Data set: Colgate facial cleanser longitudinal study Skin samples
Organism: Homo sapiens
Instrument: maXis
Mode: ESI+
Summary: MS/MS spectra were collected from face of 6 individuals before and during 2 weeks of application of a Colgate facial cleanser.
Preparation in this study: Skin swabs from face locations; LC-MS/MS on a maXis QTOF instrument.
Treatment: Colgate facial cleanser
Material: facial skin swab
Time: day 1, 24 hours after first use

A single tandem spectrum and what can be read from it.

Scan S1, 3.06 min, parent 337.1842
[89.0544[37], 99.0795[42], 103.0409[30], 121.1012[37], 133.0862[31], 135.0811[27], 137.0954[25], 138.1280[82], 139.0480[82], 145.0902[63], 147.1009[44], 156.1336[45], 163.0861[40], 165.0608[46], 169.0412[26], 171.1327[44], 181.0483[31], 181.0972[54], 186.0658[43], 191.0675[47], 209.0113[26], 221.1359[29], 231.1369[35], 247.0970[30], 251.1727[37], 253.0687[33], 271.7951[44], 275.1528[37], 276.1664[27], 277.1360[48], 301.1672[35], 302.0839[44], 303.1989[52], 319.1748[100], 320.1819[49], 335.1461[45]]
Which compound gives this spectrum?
Neutral losses: H2O to 319.1748. Small ions: 138.1280 C9H16N+, 135.0811 C9H11O+, 121.1012 C9H13+.
